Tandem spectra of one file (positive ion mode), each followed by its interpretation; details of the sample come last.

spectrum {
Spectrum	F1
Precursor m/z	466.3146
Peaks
105.0700 | 13 C8H9+
126.0228 | 30
133.1029 | 18
147.1178 | 30 C11H15+
149.1314 | 16
157.1029 | 16
158.0806 | 30 C7H12NO3+ (*C(C)CCC(=O)NCC(=O)O)
159.1168 | 17 C12H15+
163.1476 | 13 C12H19+
199.1484 | 21 C15H19+
200.1525 | 14
209.1355 | 33
210.1356 | 13
211.1482 | 16 C16H19+
213.1643 | 24 C16H21+
215.1796 | 15 C16H23+
217.1579 | 14
227.1435 | 30 C16H19O+
227.1797 | 28 C17H23+
241.1605 | 22
241.1963 | 17 C18H25+
291.1203 | 21
319.2409 | 47
337.2526 | 79 C24H33O+
338.2558 | 23
341.2842 | 13 C24H37O+
412.2847 | 100 C26H38NO3+
413.2904 | 41
}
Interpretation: Likely glycocholic acid, CC(CCC(=O)NCC(=O)O)C1CCC2C3C(O)CC4CC(O)CCC4(C)C3CC(O)C12C (C26H43NO6, [M+H]+). Likely class: Steroids and steroid derivatives. (p = 0.86). RT 4.9 min.
Candidates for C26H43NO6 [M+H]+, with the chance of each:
  glycocholic acid, CC(CCC(=O)NCC(=O)O)C1CCC2C3C(O)CC4CC(O)CCC4(C)C3CC(O)C12C (0.86)
  something else (0.14)

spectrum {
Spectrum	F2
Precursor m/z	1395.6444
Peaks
109.0286 | 40 C6H5O2+
127.0394 | 10 C6H7O3+
139.0394 | 6 C7H7O3+
141.0176 | 7 C6H5O4+
145.0498 | 7 C6H9O4+
159.0276 | 4
163.0606 | 16
169.0499 | 100
170.0530 | 14
177.0388 | 4
187.0592 | 4
229.0708 | 43
230.0740 | 5
241.0715 | 4
283.0836 | 4
289.0922 | 47
290.0949 | 8
381.3156 | 4 C27H41O+
421.1344 | 10
421.3482 | 28
422.3530 | 7
439.3572 | 48
440.3608 | 16
457.3672 | 32
458.3723 | 9
597.3781 | 5
615.3933 | 8
616.3959 | 3
}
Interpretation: Best ion formula, uncertain: C70H95N10O16S2+. This ion alone may not settle the call. (p = 0.63). RT 4.7 min.

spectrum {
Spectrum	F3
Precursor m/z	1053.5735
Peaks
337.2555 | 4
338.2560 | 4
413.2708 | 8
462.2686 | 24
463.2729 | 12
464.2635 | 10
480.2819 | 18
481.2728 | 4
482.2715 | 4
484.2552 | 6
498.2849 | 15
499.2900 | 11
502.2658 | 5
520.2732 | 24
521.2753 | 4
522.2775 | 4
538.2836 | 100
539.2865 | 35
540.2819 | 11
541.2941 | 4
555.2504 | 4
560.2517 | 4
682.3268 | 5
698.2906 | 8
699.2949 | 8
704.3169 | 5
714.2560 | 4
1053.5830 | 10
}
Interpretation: Ion formula C52H90N2NaO14S2+; adduct and structure open. Much of the strong signal is not assigned to this ion. RT 4.6 min.

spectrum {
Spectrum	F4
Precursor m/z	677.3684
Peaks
120.0814 | 6 C8H10N+
126.0234 | 6
148.0016 | 19
201.1214 | 6
208.0554 | 5
242.2006 | 5
294.2180 | 5
313.1575 | 5 C15H25N2O3S+
314.1402 | 5 C18H20NO4+
319.2413 | 7
335.2466 | 5
337.2532 | 9
338.2501 | 7 C20H36NOS+
462.2664 | 100
463.2730 | 45 C23H43O7S+
464.2802 | 13 C29H38NO4+
480.2771 | 38
481.2800 | 20
484.2380 | 6 C24H38NO7S+
498.2764 | 14 C25H42N2O6S+•
502.2649 | 13 C24H40NO10+
520.2733 | 22 C25H44O9S+•
536.2436 | 8
554.2521 | 23 C23H42N2O11S+•
557.3125 | 20
560.2578 | 8
617.8415 | 5
}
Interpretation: Likely formula C32H53NO11S ([M+NH4]+, ion C32H57N2O11S+). Likely class: Steroids and steroid derivatives. This ion alone may not settle the call. (p = 0.83). RT 4.7 min.

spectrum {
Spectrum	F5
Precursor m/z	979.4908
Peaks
145.0513 | 8
201.1635 | 10 C15H21+
203.1764 | 6
207.1752 | 6 C14H23O+
215.1823 | 6
299.1382 | 7
421.3493 | 6
439.3569 | 12
440.3573 | 8
441.3663 | 5
457.3684 | 9 C30H49O3+
458.3702 | 8
461.1892 | 7
507.1367 | 9
615.4026 | 7 C38H56NaO5+
631.2731 | 5
665.2297 | 7
683.2421 | 5 C28H43O19+
977.5235 | 6
979.4899 | 100 C48H76NaO19+ (precursor)
}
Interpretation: Likely formula C48H76O19 ([M+Na]+, ion C48H76NaO19+). This scan alone may not settle the call. (p = 0.77). RT 4.8 min.

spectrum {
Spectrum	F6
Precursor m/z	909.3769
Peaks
241.1358 | 3
299.1394 | 52 C17H19N2O3+
300.1422 | 10
443.1812 | 16
444.1865 | 4
461.1931 | 100 C23H29N2O8+
462.1947 | 29
463.1985 | 6
585.2744 | 3
623.2443 | 3
747.3235 | 4
}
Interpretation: Best ion formula, uncertain: C45H57N4O16+. (p = 0.59). RT 4.8 min.

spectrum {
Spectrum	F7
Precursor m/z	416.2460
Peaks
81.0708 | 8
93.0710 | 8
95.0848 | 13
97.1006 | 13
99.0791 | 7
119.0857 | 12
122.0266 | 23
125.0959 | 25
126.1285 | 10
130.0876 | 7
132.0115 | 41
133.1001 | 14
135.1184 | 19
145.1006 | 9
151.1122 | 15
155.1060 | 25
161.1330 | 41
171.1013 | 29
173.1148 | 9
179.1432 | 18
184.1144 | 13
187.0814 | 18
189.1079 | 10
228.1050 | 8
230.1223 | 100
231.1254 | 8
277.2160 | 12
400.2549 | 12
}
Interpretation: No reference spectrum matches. No confident formula. By mass alone: 161.1330 C12H17+, 151.1122 C10H15O+, 126.1285 C8H16N+, 119.0857 C9H11+, 97.1006 C7H13+. RT 4.8 min.

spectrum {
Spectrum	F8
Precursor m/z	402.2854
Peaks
69.0716 | 2
81.0694 | 12 C6H9+
85.0291 | 7 C4H5O2+
85.1015 | 3 C6H13+
93.0710 | 6 C7H9+
95.0860 | 25 C7H11+
107.0857 | 9 C8H11+
109.1011 | 5 C8H13+
121.1016 | 16 C9H13+
126.0200 | 2
129.0757 | 2
135.1169 | 4 C10H15+
137.1334 | 27 C10H17+
138.1380 | 3
144.1021 | 14 C7H14NO2+
145.0482 | 3
155.1423 | 34 C10H19O+
163.1476 | 29 C12H19+
164.1512 | 4
181.1589 | 31 C12H21O+
182.1625 | 4
187.1501 | 2
199.1693 | 23 C12H23O2+
200.1729 | 3
223.1655 | 3
241.1773 | 6
325.1978 | 3
402.2860 | 100 C21H40NO6+ (precursor)
}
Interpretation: Likely formula C21H39NO6 ([M+H]+, ion C21H40NO6+). (p = 0.89). RT 4.7 min.

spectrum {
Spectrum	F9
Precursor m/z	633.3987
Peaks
95.0864 | 4
109.1019 | 6 C8H13+
119.0868 | 4
121.1022 | 4 C9H13+
135.1176 | 4
147.1165 | 5 C11H15+
149.1332 | 8 C11H17+
163.1479 | 7 C12H19+
175.1481 | 4 C13H19+
189.1640 | 25 C14H21+
191.1798 | 100 C14H23+
192.1828 | 14
201.1650 | 6 C15H21+
203.1798 | 89 C15H23+
204.1838 | 15
205.1959 | 19 C15H25+
206.1986 | 3
217.1961 | 12 C16H25+
221.1920 | 5
235.1690 | 8 C15H23O2+
247.1697 | 4 C16H23O2+
249.1846 | 27 C16H25O2+
250.1903 | 5
393.3524 | 7 C29H45+
394.3534 | 4
411.3647 | 4 C29H47O+
439.3575 | 40 C30H47O2+
440.3615 | 13
}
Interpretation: Likely Calenduloside E, CC1(C)CCC2(C(=O)O)CCC3(C)C(=CCC4C5(C)CCC(OC6OC(C(=O)O)C(O)C(O)C6O)C(C)(C)C5CCC43C)C2C1 or a close isomer (C36H56O9, [M+H]+). Likely class: Prenol lipids. (p = 0.79). RT 5.1 min.
Candidates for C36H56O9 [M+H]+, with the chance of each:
  Calenduloside E, CC1(C)CCC2(C(=O)O)CCC3(C)C(=CCC4C5(C)CCC(OC6OC(C(=O)O)C(O)C(O)C6O)C(C)(C)C5CCC43C)C2C1 (0.79)
  CC1CCC2(C(=O)O)CCC3(C)C(=CCC4C5(C)CCC(OC(=O)C(O)C(O)C(O)C(O)C=O)C(C)(C)C5CCC43C)C2C1C (0.04)
  something else (0.17)

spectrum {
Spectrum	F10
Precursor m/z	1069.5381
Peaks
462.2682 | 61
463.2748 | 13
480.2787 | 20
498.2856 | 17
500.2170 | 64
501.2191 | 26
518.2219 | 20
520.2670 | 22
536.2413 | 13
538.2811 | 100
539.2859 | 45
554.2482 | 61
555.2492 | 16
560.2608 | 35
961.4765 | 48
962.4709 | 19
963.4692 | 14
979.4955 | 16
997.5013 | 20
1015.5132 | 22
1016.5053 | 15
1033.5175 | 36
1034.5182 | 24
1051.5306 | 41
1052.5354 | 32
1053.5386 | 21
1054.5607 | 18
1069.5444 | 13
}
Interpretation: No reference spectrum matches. No confident formula. Precursor loses H2O to 1051.5306, 2 H2O to 1033.5175. RT 4.6 min.

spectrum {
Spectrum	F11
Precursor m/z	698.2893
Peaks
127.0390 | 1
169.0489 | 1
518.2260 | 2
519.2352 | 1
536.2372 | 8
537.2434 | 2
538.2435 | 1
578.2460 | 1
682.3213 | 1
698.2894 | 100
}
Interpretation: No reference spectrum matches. No confident formula. Precursor loses C6H10O5 to 536.2372, C6H12O6 to 518.2260. RT 4.6 min.

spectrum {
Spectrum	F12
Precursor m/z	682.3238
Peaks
126.0227 | 2
148.0040 | 46
150.0011 | 3
203.0548 | 3
337.2527 | 4
395.2570 | 7 C24H36NaO3+
462.2680 | 15
463.2726 | 6
464.2682 | 9
480.2769 | 3
482.2804 | 2
484.2502 | 15
485.2521 | 3
502.2614 | 33 C26H41NNaO5S+
503.2649 | 10
504.2625 | 3
520.2715 | 100 C26H43NNaO6S+
521.2747 | 31
522.2721 | 8
536.2406 | 2
557.3088 | 40 C30H46NaO8+
558.3129 | 18
559.3140 | 2
682.3240 | 96 C32H53NNaO11S+ (precursor)
}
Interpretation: Likely formula C32H53NO11S ([M+Na]+, ion C32H53NNaO11S+). Likely class: Steroids and steroid derivatives. (p = 0.89). RT 4.6 min.
Candidates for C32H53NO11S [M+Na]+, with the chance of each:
  CC(CCC(=O)NCCS(=O)(=O)O)C1CCC2C3C(=O)CC4CC(OC5OC(CO)C(O)C(O)C5O)CCC4(C)C3CCC12C (in silico) (0.14)
  CC(CCC(=O)NCCS(=O)(=O)O)C1CCC2C3C(OC4OC(CO)C(O)C(O)C4O)CC4CC(=O)CCC4(C)C3CCC12C (in silico) (0.04)
  something else (0.82)

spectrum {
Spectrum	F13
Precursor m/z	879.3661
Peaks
287.1437 | 3
299.1395 | 100 C17H19N2O3+
300.1420 | 21
301.1469 | 3
337.2455 | 3
413.1685 | 4 C17H25N4O8+
431.1847 | 25
461.1279 | 3
461.1935 | 30 C23H29N2O8+
462.1950 | 11
462.2638 | 3
463.2019 | 4
585.2714 | 4
586.2747 | 4
593.2294 | 3
}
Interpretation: Likely formula C44H54N4O15 ([M+H]+, ion C44H55N4O15+). (p = 0.74). RT 4.9 min.

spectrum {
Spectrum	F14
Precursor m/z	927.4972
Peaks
129.0549 | 3
141.0179 | 11 C6H5O4+
159.0278 | 4
163.0597 | 4 C6H11O5+
191.1795 | 6 C14H23+
203.1803 | 4 C15H23+
225.0759 | 3
231.1739 | 3
261.1864 | 7 C17H25O2+
289.2161 | 3
299.1395 | 100
300.1433 | 44
301.1460 | 3
419.3339 | 9
420.3330 | 4
437.3428 | 42 C30H45O2+
438.3437 | 13
439.3564 | 11 C30H47O2+
443.1813 | 5 C35H23+
455.3520 | 35 C30H47O3+
456.3559 | 10
461.1915 | 26 C35H25O+
462.1955 | 19
463.1946 | 6
475.1713 | 63 C35H23O2+
476.1760 | 47
477.1745 | 9
613.3767 | 6 C36H53O8+
}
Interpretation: Likely formula C47H74O18 ([M+H]+, ion C47H75O18+). (p = 0.83). RT 4.8 min.

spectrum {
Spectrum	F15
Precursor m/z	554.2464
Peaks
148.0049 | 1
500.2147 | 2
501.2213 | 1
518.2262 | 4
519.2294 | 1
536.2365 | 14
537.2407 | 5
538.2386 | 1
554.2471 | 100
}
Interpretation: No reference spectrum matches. Candidate ion formulas, none certain: C23H40NO14+, score 0.77. Top candidate: [M+H]+ of C23H39NO14. Under C23H40NO14+: main product ions: 536.2365 C23H38NO13+, 518.2262 C23H36NO12+, 500.2147 C23H34NO11+. Precursor loses H2O to 536.2365, 2 H2O to 518.2262, 3 H2O to 500.2147. RT 4.6 min.

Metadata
Organism or sample type: Acinonyx jubatus
Mass spectrometer: maXis
Run details: treatment: original diet (Special Beef); health: healthy; material: feces; method: C18 positive ESI maXis
Title: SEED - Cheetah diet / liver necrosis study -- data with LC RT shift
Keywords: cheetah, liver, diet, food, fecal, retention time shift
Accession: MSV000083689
